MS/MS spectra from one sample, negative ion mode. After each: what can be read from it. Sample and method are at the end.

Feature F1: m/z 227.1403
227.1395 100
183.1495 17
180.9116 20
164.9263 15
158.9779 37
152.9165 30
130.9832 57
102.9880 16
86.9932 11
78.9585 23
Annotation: C11H19N2O3-; most likely C11H20N2O3 as [M-H]-. No structure assigned. Much of the strong signal is not assigned to this ion. Retention 312 s. Energy setting: 35.

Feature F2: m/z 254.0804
218.1028 100 C9H16NO5- (HCl lost)
217.8496 25
182.1719 9
148.8150 11
146.0814 37 C6H12NO3-
138.8326 10
127.9221 10
117.9281 15
88.0399 80 C3H6NO2-
69.0321 11
Annotation: C9H17ClNO5-; most likely C9H17NO5 as [M+Cl]-. No structure assigned. Class: Carboxylic acids and derivatives. This ion alone may not settle the call. Retention 307 s. Energy setting: 35.

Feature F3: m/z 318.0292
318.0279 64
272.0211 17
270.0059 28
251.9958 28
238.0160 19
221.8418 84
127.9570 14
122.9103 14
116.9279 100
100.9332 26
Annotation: Likely inorganic or metal-containing ion. A better scan would help confirm this. Retention 307 s. Energy setting: 35.

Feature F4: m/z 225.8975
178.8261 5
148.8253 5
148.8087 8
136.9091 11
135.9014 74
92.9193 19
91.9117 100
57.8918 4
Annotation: Likely inorganic or metal-containing ion. Retention 310 s. Energy setting: 35.

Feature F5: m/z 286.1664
286.1649 83 C14H24NO5- precursor
238.1440 36 C13H20NO3- (CH4O2 lost)
224.1648 59 C13H22NO2- (CH2O3 lost)
195.9125 47
192.1387 52 C12H18NO- (C2H6O4 lost)
176.1438 68 C12H18N-
167.9176 60
151.9227 100
149.9071 60
130.0869 81 C6H12NO2-
Annotation: Tentative composition C14H24NO5-. Retention 296 s. Energy setting: 35.

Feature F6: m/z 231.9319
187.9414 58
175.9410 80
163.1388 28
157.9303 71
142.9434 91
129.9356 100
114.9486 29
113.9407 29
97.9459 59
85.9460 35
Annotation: Likely inorganic or metal-containing ion. Retention 301 s. Energy setting: 35.

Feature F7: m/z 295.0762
272.3404 6
227.1390 33
208.0431 100 C10H10NO2S- (C3H5NO2 lost)
180.9214 8
178.0322 17 C9H8NOS-
174.0551 9 C10H8NO2-
158.9779 32
130.9830 15
114.9881 6
78.9587 8
Annotation: Tentative composition C13H15N2O4S-. This ion alone may not settle the call. Retention 314 s. Energy setting: 35.

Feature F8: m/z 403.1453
344.0701 35 C16H14N3O4S- (C3H9N lost)
316.0750 44 C15H14N3O3S- (C4H9NO lost)
300.0804 46 C15H14N3O2S-
186.0098 18 C6H6N2O3S-•
175.0631 16 C10H9NO2-•
167.9992 20 C6H4N2O2S-•
141.0122 26 C5H5N2OS-
125.0174 100 C5H5N2S-
124.0096 62 C5H4N2S-•
98.0064 17 C4H4NS-
Annotation: Tentative composition C19H23N4O4S-. Retention 297 s. Energy setting: 35.

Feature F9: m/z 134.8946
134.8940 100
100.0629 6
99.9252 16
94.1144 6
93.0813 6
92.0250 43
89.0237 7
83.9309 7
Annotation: Likely inorganic or metal-containing ion. A better scan would help confirm this. The spectrum may be mixed. Retention 317 s. Energy setting: 35.

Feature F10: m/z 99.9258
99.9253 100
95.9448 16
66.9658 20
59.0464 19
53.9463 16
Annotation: Likely inorganic or metal-containing ion. Retention 321 s. Energy setting: 35.

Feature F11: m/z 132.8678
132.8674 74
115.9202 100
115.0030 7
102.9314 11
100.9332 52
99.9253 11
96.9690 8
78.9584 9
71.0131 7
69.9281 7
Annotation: No confident formula. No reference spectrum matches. The spectrum may be mixed. Retention 321 s. Energy setting: 35.

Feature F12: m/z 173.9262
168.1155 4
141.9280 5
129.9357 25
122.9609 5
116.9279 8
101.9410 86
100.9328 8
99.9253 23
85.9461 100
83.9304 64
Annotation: Likely inorganic or metal-containing ion. Retention 300 s. Energy setting: 35.

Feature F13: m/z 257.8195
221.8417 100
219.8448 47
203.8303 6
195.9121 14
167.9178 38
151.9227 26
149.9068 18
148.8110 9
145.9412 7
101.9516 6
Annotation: Likely inorganic or metal-containing ion. Retention 312 s. Energy setting: 35.

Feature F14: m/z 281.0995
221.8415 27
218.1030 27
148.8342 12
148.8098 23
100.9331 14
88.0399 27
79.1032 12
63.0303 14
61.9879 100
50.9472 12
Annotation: Tentative composition C9H17N2O8-. Retention 305 s. Energy setting: 35.

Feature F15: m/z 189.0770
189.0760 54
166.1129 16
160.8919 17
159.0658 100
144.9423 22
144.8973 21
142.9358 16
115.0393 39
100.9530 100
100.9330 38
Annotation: Tentative composition C8H13O5-. Much of the strong signal is not assigned to this ion. Retention 319 s. Energy setting: 35.

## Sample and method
Sample origin: Homo sapiens
Acquired on: Thermo Fusion Tribrid Orbitrap
This injection: treatment: none (non-IBD control); clinical group: non-IBD control; material: colon biopsy; factor: Control; sample source: Biopsy; chromatography: Reversed phase; ACQUITY UPLC CSH C18 (100 x 1 mm, 1.7 um)
Data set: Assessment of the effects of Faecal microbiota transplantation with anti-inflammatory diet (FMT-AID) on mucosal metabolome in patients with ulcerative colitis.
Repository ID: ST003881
